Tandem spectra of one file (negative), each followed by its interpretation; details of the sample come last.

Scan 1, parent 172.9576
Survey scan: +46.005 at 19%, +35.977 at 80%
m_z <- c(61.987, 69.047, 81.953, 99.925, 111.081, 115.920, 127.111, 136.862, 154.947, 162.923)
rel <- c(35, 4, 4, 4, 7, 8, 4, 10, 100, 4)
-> Likely inorganic or metal-containing ion. RT = 9.0 min CE 30.

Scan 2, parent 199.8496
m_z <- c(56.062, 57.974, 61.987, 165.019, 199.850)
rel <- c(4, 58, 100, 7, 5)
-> Likely inorganic or metal-containing ion. The spectrum may be mixed. RT = 9.0 min CE 30.

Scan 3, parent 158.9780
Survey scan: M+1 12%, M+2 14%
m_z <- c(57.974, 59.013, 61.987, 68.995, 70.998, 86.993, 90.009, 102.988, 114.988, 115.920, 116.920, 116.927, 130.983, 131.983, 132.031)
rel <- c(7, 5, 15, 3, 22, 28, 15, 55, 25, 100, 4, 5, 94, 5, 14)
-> Likely inorganic or metal-containing ion. RT = 9.0 min CE 30.

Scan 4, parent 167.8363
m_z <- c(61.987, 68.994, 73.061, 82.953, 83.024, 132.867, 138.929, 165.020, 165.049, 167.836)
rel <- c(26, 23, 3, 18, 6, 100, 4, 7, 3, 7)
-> Likely inorganic or metal-containing ion. RT = 9.0 min CE 30.

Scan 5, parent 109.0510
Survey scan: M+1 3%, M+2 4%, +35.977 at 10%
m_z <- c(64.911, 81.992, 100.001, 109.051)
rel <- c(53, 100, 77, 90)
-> Ion formula probably C3H9O4-. This scan alone may not settle the call. Some main peaks are unassigned, so the spectrum may be mixed. RT = 9.0 min CE 30.

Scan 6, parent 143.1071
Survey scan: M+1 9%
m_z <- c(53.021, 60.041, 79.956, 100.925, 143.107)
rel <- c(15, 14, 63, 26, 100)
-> Likely inorganic or metal-containing ion. This scan alone may not settle the call. RT = 9.1 min CE 30.

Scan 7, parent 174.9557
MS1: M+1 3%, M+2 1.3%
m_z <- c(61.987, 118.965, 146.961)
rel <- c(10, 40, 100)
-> Likely inorganic or metal-containing ion. RT = 9.1 min CE 30.

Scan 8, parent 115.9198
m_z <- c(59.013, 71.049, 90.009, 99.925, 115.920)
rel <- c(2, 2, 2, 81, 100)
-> Likely inorganic or metal-containing ion. RT = 9.1 min CE 30.

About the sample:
MS platform: Thermo Q Exactive Orbitrap
Preparation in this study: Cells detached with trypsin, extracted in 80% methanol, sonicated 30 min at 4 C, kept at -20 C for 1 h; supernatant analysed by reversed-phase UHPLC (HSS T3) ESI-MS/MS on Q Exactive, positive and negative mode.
Method: negative mode, reversed phase
Run type: pooled QC
Sample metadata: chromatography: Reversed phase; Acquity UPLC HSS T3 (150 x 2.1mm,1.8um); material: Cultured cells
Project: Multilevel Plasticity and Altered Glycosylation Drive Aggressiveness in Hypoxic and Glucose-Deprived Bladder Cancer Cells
